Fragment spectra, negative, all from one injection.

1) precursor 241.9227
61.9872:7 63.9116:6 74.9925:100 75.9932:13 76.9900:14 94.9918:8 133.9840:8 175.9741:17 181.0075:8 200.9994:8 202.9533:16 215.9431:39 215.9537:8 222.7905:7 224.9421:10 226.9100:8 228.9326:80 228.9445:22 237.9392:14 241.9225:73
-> Reads as inorganic or metal-containing ion. Estimated probability 0.80. RT 18.1 min. Energy setting: 35.

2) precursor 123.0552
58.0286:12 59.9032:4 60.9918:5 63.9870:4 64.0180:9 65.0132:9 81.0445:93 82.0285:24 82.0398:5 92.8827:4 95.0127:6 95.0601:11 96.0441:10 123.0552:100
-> Losses from the precursor: HCN to 96.0441, CO to 95.0601, C2H2O to 81.0445. No formula scored well. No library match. RT 17.8 min. Energy setting: 35.

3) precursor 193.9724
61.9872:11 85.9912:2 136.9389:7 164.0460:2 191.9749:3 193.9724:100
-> Reads as inorganic or metal-containing ion. Estimated probability 0.65. RT 17.8 min. Energy setting: 35.

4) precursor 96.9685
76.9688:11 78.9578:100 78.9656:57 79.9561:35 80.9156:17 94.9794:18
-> Reads as inorganic or metal-containing ion. Estimated probability 0.80. The spectrum may be mixed. RT 17.9 min. Energy setting: 35.

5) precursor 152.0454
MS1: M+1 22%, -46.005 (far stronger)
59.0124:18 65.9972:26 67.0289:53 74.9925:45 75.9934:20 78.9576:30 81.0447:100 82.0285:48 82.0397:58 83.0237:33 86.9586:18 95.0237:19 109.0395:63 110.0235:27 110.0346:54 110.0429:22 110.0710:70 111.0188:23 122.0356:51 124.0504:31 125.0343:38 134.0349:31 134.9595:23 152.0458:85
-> Losses from the precursor: HCN to 125.0343, CH2O to 122.0356, C2H2O to 110.0346, HNCO to 109.0395. Low-mass fragments fit 122.0356 C5H4N3O-. No formula scored well. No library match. RT 17.9 min. Energy setting: 35.

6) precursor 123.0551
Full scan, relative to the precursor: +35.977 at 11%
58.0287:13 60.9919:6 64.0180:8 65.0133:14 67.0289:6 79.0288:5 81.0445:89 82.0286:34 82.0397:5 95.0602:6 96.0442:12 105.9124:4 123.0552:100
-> Losses from the precursor: HCN to 96.0442, C2H2O to 81.0445. No formula scored well. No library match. RT 18.3 min. Energy setting: 35.

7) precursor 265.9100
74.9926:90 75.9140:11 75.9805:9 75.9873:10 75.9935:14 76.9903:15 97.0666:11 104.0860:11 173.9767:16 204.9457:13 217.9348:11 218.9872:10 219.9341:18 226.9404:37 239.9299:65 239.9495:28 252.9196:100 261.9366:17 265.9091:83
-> Reads as inorganic or metal-containing ion. Estimated probability 0.80. RT 18.3 min. Energy setting: 35.

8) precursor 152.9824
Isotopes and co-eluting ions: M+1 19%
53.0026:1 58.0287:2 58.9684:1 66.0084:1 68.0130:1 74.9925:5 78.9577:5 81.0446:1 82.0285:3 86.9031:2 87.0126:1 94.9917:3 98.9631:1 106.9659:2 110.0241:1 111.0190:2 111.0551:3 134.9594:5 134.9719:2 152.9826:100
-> Best ion formula, uncertain: C6HO5-. Possibly formed in the source. RT 18.2 min. Energy setting: 35.

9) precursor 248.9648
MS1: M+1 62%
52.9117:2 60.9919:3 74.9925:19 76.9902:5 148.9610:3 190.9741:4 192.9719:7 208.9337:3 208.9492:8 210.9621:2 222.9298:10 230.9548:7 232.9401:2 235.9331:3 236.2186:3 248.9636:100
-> Reads as inorganic or metal-containing ion. Estimated probability 0.80. RT 17.7 min. Energy setting: 35.

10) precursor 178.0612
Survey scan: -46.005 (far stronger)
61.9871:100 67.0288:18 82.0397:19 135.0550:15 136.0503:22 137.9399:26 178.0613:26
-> Losses from the precursor: C2H2O to 136.0503, HNCO to 135.0550. No formula scored well. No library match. RT 17.9 min. Energy setting: 35.

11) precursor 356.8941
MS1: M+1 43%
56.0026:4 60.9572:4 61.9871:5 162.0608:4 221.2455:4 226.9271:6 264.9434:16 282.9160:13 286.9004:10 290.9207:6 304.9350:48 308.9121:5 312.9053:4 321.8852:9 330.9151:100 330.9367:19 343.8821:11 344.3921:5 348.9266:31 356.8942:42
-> Reads as inorganic or metal-containing ion. Estimated probability 0.80. RT 18.3 min. Energy setting: 35.

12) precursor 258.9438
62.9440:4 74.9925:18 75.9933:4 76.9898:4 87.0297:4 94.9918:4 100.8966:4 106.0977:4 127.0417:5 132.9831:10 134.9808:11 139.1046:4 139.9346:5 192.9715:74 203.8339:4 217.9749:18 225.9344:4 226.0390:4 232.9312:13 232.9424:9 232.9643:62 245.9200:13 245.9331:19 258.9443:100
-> Reads as inorganic or metal-containing ion. Estimated probability 0.80. RT 18.7 min. Energy setting: 35.

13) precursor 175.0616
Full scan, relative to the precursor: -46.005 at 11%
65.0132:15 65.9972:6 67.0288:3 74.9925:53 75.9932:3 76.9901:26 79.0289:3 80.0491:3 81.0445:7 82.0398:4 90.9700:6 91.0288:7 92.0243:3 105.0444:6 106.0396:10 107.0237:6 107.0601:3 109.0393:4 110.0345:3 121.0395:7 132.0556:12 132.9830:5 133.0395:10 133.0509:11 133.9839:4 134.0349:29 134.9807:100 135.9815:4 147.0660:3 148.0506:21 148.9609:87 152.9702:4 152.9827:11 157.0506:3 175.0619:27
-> Best ion formula, uncertain: C7H11O5-. Much of the strong signal is not assigned to this ion. RT 17.8 min. Energy setting: 35.

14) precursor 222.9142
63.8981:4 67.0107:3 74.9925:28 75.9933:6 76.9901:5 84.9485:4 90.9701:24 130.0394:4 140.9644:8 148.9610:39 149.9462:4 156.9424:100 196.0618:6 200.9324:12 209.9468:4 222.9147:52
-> Reads as inorganic or metal-containing ion. Estimated probability 0.80. RT 18.1 min. Energy setting: 35.

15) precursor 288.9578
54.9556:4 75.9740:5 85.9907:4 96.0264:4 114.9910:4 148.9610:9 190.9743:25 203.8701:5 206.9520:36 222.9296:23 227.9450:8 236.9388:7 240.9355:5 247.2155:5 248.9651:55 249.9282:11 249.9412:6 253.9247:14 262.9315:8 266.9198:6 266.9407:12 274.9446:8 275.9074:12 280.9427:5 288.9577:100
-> Reads as inorganic or metal-containing ion. Estimated probability 0.80. RT 18.3 min. Energy setting: 35.

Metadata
MS platform: Q Exactive
Study design: Stable-isotope probing of natural marine microbial communities from Puget Sound seawater spiked with 13C7,15N-labelled homarine. Particulate samples were collected over a time course (0 to 96 hours) to track homarine degradation products, with unamended seawater as control.
Method: HILIC negative mode DDA
Setting: Puget Sound seawater, 8 m depth, summer
Treatment: unamended control (no labelled homarine)
Latitude and longitude as deposited: 48.15 N, 123.01 W
Time: 0 hours
Material: marine particulate matter on filter
Title: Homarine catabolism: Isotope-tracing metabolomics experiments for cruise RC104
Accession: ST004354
